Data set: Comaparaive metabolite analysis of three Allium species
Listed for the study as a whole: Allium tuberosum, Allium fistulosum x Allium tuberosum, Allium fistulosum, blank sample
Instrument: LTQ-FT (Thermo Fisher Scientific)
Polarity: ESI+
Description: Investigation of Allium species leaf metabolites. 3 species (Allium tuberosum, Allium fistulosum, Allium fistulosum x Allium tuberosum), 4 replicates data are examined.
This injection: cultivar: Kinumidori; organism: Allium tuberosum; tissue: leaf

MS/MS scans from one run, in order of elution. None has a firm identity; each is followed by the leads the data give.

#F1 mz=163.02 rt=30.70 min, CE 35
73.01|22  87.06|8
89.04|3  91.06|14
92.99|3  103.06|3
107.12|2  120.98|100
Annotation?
Likely inorganic or metal-containing ion. This scan alone may not settle the call. (p = 0.78)

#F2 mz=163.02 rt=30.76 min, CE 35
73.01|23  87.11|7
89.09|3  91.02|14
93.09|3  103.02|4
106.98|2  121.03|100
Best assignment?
Likely inorganic or metal-containing ion. This scan alone may not settle the call. (p = 0.78)

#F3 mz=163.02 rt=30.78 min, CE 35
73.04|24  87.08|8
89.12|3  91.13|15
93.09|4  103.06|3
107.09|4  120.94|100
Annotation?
Likely inorganic or metal-containing ion. This scan alone may not settle the call. (p = 0.76)

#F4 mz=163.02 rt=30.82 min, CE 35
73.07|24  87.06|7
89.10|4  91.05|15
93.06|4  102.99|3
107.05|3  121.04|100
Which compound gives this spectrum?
Likely inorganic or metal-containing ion. This scan alone may not settle the call. (p = 0.78)

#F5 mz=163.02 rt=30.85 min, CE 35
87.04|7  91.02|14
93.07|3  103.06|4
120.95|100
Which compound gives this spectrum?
Likely inorganic or metal-containing ion. This scan alone may not settle the call. (p = 0.77)

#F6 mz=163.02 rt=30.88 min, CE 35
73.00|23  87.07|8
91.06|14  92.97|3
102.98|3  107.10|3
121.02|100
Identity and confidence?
Likely inorganic or metal-containing ion. This scan alone may not settle the call. (p = 0.78)

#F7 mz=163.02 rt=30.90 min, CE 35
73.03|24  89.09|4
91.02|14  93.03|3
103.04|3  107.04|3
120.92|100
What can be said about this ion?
Likely inorganic or metal-containing ion. This scan alone may not settle the call. (p = 0.77)

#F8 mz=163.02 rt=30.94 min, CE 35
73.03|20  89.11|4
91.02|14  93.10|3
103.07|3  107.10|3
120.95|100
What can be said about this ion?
Likely inorganic or metal-containing ion. This scan alone may not settle the call. (p = 0.75)

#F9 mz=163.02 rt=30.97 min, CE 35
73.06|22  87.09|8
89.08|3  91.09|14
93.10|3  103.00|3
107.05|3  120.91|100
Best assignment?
Likely inorganic or metal-containing ion. This scan alone may not settle the call. (p = 0.77)

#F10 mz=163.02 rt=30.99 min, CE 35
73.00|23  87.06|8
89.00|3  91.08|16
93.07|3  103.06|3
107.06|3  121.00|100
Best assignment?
Likely inorganic or metal-containing ion. This scan alone may not settle the call. (p = 0.76)

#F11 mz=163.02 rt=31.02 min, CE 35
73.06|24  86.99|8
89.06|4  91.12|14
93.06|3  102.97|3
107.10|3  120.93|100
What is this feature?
Likely inorganic or metal-containing ion. This scan alone may not settle the call. (p = 0.78)

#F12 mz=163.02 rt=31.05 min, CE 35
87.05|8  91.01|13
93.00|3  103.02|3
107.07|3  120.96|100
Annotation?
Likely inorganic or metal-containing ion. This scan alone may not settle the call. (p = 0.78)

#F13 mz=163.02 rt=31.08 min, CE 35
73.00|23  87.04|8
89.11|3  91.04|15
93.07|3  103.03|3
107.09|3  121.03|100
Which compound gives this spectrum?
Likely inorganic or metal-containing ion. This scan alone may not settle the call. (p = 0.78)

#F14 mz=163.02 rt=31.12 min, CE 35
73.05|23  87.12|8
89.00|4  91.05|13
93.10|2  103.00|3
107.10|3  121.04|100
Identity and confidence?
Likely inorganic or metal-containing ion. This scan alone may not settle the call. (p = 0.77)

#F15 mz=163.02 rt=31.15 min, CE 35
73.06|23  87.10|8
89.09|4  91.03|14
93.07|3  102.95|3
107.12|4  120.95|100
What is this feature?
Likely inorganic or metal-containing ion. This scan alone may not settle the call. (p = 0.78)
